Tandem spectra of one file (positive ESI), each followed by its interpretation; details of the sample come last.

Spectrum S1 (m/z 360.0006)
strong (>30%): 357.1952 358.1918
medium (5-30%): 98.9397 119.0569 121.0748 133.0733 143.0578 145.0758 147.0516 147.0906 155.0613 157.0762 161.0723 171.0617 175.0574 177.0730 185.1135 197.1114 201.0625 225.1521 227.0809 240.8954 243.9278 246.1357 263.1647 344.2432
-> Small ions: 157.0762 C10H9N2+, 145.0758 C9H9N2+. Formula: undetermined. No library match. Elutes at 123 s.

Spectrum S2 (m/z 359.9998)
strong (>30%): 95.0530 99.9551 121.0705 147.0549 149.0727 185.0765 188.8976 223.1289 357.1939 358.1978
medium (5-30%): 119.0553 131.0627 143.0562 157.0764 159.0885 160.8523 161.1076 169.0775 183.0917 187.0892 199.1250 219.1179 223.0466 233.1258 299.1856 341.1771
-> Small ions: 157.0764 C10H9N2+. Formula: undetermined. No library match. Elutes at 97 s.

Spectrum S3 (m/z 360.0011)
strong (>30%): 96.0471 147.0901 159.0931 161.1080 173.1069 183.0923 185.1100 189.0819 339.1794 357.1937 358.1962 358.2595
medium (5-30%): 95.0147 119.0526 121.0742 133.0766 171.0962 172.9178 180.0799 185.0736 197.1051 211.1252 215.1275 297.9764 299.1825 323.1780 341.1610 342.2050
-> Formula: undetermined. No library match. Elutes at 150 s.

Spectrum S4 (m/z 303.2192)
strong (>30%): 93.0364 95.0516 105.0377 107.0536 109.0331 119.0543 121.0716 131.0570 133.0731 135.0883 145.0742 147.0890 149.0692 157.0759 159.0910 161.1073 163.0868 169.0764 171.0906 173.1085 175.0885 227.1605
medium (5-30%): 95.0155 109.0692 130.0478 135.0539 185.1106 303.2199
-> Small ions: 161.1073 C10H13N2+, 157.0759 C10H9N2+. Formula: undetermined. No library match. Elutes at 118 s.

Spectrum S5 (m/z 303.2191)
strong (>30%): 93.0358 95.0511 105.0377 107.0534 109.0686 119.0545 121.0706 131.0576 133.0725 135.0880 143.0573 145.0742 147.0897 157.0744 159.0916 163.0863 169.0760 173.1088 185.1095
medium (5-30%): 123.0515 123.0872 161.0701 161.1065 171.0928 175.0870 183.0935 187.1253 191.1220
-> Formula: undetermined. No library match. Elutes at 152 s.

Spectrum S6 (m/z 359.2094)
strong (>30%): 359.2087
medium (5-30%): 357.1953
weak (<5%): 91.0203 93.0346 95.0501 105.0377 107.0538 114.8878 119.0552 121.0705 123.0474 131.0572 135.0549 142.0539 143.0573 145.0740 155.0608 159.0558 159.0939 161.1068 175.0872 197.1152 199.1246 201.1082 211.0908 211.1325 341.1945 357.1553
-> Small ions: 161.1068 C10H13N2+, 155.0608 C10H7N2+. Formula: undetermined. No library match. Elutes at 172 s.

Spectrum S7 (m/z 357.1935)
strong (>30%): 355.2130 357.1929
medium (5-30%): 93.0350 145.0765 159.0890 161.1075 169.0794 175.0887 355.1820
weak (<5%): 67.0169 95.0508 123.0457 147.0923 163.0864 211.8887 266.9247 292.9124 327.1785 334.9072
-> Small ions: 161.1075 C10H13N2+, 145.0765 C9H9N2+. Formula: undetermined. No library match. Elutes at 128 s.

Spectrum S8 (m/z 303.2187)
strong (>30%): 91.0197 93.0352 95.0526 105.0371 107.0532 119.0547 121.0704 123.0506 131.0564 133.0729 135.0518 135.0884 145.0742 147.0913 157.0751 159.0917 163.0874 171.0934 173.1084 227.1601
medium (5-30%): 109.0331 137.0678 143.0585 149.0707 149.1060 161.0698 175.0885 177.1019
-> Formula: undetermined. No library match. Elutes at 149 s.

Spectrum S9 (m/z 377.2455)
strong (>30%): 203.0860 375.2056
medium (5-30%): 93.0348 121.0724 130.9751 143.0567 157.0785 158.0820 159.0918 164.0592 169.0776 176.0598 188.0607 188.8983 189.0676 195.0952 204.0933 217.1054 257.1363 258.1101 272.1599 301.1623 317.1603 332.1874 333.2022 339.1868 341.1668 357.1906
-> Precursor loses C2H7N to 332.1874. Formula: undetermined. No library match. Elutes at 137 s.

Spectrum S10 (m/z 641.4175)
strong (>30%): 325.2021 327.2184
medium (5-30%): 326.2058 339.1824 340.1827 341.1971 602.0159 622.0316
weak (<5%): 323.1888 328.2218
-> Candidate ion formulas, none certain: C37H57N2O7+ (78% of fragment height). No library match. Elutes at 96 s.

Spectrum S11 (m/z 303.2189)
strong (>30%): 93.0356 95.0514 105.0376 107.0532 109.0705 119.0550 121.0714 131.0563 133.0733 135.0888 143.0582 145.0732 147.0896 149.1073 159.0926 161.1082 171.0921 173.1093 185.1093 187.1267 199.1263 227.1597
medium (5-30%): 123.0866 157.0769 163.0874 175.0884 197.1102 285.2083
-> Precursor loses H2O to 285.2083. Small ions: 171.0921 C11H11N2+, 149.1073 C9H13N2+. Formula: undetermined. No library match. Elutes at 156 s.

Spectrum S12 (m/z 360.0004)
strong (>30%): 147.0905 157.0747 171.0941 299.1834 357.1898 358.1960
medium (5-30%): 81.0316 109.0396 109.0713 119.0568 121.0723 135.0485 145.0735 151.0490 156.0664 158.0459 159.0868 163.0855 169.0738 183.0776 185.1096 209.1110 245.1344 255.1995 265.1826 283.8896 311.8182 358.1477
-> Small ions: 158.0459 C7H4N5+, 109.0396 C5H5N2O+. Formula: undetermined. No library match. Elutes at 133 s.

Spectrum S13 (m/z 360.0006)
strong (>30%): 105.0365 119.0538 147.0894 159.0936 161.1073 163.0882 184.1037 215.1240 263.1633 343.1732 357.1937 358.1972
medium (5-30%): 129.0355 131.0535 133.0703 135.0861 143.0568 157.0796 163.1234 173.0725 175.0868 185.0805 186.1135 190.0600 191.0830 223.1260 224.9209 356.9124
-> Formula: undetermined. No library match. Elutes at 146 s.

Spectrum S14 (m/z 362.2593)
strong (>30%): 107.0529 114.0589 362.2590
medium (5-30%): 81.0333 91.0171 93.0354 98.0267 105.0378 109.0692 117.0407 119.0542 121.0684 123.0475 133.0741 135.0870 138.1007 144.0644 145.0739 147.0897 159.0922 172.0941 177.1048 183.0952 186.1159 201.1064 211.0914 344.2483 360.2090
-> Precursor loses H2O to 344.2483. Small ions: 81.0333 C5H5O+. Formula: undetermined. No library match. Elutes at 154 s.

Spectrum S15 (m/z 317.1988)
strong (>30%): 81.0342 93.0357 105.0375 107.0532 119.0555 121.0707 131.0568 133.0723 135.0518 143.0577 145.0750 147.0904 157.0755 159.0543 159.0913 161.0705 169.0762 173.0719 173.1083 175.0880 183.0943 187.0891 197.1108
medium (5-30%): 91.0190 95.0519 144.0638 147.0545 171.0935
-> Small ions: 157.0755 C10H9N2+. Formula: undetermined. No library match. Elutes at 175 s.

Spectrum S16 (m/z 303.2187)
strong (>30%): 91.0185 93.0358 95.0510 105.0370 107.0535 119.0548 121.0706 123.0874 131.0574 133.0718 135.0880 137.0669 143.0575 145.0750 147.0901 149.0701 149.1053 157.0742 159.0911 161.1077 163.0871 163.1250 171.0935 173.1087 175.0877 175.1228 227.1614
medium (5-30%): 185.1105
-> Small ions: 161.1077 C10H13N2+. Formula: undetermined. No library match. Elutes at 154 s.

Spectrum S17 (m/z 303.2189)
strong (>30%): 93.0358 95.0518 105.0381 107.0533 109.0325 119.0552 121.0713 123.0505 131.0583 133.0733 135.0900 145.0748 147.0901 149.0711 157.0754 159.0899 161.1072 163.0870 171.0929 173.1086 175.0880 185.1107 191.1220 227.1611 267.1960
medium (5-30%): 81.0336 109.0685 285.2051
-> Small ions: 161.1072 C10H13N2+, 157.0754 C10H9N2+, 81.0336 C5H5O+. Formula: undetermined. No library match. Elutes at 112 s.

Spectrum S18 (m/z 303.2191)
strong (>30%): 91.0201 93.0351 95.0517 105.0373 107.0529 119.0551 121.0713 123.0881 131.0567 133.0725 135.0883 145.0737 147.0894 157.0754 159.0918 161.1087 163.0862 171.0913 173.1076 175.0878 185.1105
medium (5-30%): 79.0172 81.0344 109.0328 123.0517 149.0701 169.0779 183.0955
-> Small ions: 173.1076 C11H13N2+, 171.0913 C11H11N2+, 157.0754 C10H9N2+. Formula: undetermined. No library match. Elutes at 115 s.

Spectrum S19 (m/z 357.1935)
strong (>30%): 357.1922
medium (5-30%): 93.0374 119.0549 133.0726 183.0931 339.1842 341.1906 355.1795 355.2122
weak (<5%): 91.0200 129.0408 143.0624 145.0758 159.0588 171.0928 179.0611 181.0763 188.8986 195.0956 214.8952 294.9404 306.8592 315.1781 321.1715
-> Precursor loses 2 H2O to 321.1715. Small ions: 145.0758 C9H9N2+. Formula: undetermined. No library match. Elutes at 162 s.

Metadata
Organism: Sarcophyton glaucum
MS platform: maXis
Sample metadata: extract: dichloromethane-methanol (1:1); latitude and longitude as deposited: 6.98 N, 134.22 E; genotype: clade F; method: C18 reverse phase, ESI positive, maXis; material: soft coral tissue, dried
Study: Sarcophyton coral samples from Palau
MassIVE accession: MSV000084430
